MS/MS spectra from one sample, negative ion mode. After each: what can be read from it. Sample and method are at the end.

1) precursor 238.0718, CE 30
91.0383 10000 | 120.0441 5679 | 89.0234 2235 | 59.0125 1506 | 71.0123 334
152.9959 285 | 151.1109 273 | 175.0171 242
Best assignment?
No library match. No formula scored well. RT 7.1 min.

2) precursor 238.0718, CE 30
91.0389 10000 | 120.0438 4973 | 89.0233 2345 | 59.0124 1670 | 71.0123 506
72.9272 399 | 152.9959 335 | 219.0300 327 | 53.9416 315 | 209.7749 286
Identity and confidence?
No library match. No formula scored well. RT 6.9 min.

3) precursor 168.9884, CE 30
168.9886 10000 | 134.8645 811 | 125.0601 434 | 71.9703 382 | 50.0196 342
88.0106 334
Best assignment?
Reads as inorganic or metal-containing ion. A better scan would help confirm this. (p = 0.78). RT 7.0 min.

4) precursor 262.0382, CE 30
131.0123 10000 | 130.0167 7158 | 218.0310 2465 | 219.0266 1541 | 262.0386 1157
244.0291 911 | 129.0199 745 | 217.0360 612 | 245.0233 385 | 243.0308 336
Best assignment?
Reads as metal adduct ion. (p = 0.60). RT 7.1 min.

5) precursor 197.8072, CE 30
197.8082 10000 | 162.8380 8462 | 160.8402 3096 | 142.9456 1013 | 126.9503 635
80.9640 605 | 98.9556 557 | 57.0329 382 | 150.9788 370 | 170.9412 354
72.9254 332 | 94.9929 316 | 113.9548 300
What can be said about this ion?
Reads as inorganic or metal-containing ion. (p = 0.80). RT 6.8 min.

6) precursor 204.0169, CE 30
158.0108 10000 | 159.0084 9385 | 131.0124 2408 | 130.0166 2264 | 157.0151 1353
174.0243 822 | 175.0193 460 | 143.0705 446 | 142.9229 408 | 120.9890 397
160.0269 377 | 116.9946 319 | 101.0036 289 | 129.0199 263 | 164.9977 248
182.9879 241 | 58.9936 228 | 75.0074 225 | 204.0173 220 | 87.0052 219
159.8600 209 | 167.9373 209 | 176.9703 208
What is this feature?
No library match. No formula scored well. Precursor loses CH2O2 to 158.0108, C2H2O3 to 130.0166. RT 6.7 min.

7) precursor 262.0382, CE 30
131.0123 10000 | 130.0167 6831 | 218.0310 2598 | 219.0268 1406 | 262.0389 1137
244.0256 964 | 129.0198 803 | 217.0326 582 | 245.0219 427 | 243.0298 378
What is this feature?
Reads as metal adduct ion. (p = 0.60). RT 7.2 min.

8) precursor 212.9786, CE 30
168.9886 10000 C3F7- (loss of CO2) | 192.9899 696 | 208.8071 276 | 90.1192 225
Identity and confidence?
Likely PFBA, O=C(O)C(F)(F)C(F)(F)C(F)(F)F (C4HF7O2, [M-H]-). (p = 0.76). RT 7.1 min.
Structure candidates for C4HF7O2 [M-H]-, most likely first: 76% PFBA, O=C(O)C(F)(F)C(F)(F)C(F)(F)F | 24% not listed

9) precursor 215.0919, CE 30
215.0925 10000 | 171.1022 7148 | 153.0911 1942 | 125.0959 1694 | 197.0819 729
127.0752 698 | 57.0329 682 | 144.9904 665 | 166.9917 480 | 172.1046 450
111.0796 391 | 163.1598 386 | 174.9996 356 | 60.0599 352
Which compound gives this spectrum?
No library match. No formula scored well. RT 7.2 min.

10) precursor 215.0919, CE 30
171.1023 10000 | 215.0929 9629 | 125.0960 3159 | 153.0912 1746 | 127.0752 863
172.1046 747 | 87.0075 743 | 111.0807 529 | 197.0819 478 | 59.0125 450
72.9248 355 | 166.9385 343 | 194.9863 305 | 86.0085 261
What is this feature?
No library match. No formula scored well. RT 6.9 min.

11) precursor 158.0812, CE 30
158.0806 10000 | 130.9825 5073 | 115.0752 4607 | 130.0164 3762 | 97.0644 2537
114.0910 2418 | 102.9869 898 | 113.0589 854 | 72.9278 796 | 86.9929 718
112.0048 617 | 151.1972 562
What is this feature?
Likely formula C7H13NO3 ([M-H]-, ion C7H12NO3-). RT 7.3 min.

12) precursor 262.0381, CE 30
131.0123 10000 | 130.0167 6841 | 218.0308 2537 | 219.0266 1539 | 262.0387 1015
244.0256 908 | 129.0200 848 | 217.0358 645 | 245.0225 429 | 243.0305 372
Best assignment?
Reads as metal adduct ion. (p = 0.60). RT 6.7 min.

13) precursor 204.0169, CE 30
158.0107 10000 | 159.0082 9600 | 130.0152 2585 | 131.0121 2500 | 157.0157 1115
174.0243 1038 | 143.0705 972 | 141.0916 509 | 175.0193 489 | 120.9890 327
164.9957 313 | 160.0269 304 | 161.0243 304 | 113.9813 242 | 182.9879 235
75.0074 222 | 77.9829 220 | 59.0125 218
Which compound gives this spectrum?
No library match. No formula scored well. Precursor loses CH2O2 to 158.0107, C2H2O3 to 130.0152. RT 7.0 min.

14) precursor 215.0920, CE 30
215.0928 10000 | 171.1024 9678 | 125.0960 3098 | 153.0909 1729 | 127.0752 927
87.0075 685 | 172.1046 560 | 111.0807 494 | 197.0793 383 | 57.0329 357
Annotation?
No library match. No formula scored well. RT 6.7 min.

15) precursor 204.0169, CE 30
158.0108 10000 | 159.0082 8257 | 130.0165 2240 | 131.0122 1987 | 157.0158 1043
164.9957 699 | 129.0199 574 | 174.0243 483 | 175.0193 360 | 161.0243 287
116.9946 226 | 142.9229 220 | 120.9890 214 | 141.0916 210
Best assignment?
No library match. No formula scored well. Precursor loses CH2O2 to 158.0108, C2H2O3 to 130.0165. RT 7.2 min.

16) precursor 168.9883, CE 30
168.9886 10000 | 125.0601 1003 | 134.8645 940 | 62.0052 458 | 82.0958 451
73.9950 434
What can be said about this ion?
Reads as inorganic or metal-containing ion. A better scan would help confirm this. (p = 0.78). RT 6.8 min.

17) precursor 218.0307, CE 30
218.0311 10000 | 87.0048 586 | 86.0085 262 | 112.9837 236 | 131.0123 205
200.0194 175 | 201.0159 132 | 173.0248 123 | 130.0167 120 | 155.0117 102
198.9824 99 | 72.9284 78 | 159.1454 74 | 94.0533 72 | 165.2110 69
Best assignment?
Probably not a sample metabolite as such: magnesium adduct ion, MgC9H8NO4-. (p = 0.51). RT 7.0 min.

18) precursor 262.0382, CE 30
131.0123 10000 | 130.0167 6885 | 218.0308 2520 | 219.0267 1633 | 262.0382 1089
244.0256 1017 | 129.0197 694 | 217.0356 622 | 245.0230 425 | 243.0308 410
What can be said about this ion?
Reads as metal adduct ion. (p = 0.60). RT 6.9 min.

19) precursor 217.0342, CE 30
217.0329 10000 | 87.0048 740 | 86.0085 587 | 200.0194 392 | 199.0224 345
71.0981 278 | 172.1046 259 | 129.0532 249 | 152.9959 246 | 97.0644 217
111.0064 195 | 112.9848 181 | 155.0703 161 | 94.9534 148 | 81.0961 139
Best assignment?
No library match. No formula scored well. Precursor loses H2O to 199.0224. RT 7.0 min.

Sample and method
Source: Homo sapiens
Instrument: Agilent 6545 QTOF
Study design: Metabolomic profiling of triple-negative breast cancer MDA-MB-231 cells with or without knockdown of the histone demethylase KDM2B. Control (empty vector) and shKDM2B cells were compared, with four biological replicates each, in positive and negative ionization modes.
Material: breast cancer cells
Genotype: KDM2B knockdown (shKDM2B)
Strain: MDA-MB-231
Extract: 80% methanol
Sample: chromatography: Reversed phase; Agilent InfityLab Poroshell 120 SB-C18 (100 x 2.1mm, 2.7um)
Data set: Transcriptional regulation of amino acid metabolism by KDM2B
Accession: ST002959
